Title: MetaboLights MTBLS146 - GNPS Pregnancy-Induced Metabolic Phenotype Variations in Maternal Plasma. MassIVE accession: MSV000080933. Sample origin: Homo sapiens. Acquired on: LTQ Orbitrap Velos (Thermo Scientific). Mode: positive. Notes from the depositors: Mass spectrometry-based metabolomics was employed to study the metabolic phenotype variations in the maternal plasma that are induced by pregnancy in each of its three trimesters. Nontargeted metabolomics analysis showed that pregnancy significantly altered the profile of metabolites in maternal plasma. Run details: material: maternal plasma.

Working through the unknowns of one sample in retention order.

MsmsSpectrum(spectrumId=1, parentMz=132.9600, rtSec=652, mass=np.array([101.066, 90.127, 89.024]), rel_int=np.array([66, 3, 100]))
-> Likely inorganic or metal-containing ion. This scan alone may not settle the call. Confidence 0.78.

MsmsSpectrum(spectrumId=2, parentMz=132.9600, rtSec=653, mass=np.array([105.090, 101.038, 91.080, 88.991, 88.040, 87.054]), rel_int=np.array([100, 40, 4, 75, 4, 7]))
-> Likely inorganic or metal-containing ion. This scan alone may not settle the call. Confidence 0.78.

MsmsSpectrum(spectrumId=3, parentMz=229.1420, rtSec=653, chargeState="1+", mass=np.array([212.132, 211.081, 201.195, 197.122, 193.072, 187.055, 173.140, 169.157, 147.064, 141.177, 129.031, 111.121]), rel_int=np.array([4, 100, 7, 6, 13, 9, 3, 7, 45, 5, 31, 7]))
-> Best ion formula, uncertain: C12H21O4+. This scan alone may not settle the call. Much of the strong signal is not assigned to this ion.

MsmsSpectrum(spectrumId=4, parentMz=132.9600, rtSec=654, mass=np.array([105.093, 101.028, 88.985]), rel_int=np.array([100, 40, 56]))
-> Likely inorganic or metal-containing ion. This scan alone may not settle the call. Confidence 0.78.

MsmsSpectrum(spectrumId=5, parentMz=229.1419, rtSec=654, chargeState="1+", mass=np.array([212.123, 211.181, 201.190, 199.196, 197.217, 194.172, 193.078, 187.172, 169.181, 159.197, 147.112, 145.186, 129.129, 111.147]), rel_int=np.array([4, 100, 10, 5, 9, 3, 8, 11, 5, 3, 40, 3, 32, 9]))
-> Best ion formula, uncertain: C12H21O4+. This scan alone may not settle the call. Much of the strong signal is not assigned to this ion.

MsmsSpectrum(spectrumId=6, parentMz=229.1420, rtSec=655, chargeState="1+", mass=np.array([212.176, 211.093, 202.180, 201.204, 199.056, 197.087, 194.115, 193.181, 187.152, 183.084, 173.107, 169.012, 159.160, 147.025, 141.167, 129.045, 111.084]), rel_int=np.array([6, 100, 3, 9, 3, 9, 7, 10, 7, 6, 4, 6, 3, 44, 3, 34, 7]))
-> Best ion formula, uncertain: C12H21O4+. This scan alone may not settle the call. Much of the strong signal is not assigned to this ion.

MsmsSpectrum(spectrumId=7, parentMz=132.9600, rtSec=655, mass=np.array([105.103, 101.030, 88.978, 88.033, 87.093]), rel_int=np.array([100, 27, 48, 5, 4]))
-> Likely inorganic or metal-containing ion. This scan alone may not settle the call. Confidence 0.78.

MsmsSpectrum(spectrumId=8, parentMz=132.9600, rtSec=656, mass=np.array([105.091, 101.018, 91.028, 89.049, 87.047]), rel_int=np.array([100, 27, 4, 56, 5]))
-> Likely inorganic or metal-containing ion. This scan alone may not settle the call. Confidence 0.78.

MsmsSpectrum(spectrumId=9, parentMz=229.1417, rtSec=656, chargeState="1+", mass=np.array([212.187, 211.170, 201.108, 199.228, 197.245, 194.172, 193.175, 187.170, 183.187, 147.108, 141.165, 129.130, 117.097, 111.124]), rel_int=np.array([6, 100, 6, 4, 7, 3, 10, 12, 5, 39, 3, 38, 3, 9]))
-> Best ion formula, uncertain: C12H21O4+. This scan alone may not settle the call. Much of the strong signal is not assigned to this ion.

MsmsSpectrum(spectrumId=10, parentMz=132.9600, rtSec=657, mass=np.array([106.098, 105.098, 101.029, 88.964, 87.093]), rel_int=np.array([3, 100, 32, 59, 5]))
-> Likely inorganic or metal-containing ion. This scan alone may not settle the call. Confidence 0.78.

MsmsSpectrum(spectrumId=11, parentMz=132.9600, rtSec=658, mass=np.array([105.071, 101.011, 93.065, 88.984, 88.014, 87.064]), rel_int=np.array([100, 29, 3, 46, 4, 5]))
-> Likely inorganic or metal-containing ion. This scan alone may not settle the call. Confidence 0.78.

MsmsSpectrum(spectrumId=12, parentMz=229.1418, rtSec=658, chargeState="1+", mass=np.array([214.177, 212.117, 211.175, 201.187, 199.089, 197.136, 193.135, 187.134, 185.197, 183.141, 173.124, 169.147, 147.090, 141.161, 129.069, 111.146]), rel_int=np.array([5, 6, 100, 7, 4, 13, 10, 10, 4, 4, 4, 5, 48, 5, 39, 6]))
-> Best ion formula, uncertain: C12H21O4+. This scan alone may not settle the call. Much of the strong signal is not assigned to this ion.

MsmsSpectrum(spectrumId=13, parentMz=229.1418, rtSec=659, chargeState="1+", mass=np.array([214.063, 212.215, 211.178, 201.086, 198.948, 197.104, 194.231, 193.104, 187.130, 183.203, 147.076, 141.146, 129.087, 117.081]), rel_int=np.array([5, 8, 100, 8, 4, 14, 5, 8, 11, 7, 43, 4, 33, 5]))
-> Best ion formula, uncertain: C12H21O4+. This scan alone may not settle the call. Much of the strong signal is not assigned to this ion.

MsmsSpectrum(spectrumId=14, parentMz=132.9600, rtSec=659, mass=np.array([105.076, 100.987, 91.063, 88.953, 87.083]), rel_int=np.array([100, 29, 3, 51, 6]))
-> Likely inorganic or metal-containing ion. This scan alone may not settle the call. Confidence 0.78.

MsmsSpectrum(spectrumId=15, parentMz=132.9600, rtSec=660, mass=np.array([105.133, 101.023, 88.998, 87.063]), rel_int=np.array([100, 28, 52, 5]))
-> Likely inorganic or metal-containing ion. This scan alone may not settle the call. Confidence 0.78.

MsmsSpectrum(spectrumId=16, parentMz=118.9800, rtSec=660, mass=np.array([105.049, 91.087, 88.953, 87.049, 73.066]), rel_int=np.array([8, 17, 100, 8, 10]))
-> Likely inorganic or metal-containing ion. This scan alone may not settle the call. Confidence 0.78.

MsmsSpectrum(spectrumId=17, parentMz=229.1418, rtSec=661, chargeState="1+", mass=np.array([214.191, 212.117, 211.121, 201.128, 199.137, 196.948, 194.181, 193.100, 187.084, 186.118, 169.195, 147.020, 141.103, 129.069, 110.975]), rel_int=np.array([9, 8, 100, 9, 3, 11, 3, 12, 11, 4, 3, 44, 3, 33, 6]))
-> Best ion formula, uncertain: C12H21O4+. This scan alone may not settle the call. Much of the strong signal is not assigned to this ion.

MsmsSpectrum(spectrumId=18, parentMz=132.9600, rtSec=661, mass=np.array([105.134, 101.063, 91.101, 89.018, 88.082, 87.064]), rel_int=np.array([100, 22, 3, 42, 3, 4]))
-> Likely inorganic or metal-containing ion. This scan alone may not settle the call. Confidence 0.78.

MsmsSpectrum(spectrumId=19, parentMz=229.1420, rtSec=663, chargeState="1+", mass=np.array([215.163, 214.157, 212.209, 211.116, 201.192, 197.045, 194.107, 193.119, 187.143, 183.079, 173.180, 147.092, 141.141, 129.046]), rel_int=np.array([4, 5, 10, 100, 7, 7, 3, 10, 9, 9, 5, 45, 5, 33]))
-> Best ion formula, uncertain: C12H21O4+. This scan alone may not settle the call. Much of the strong signal is not assigned to this ion.
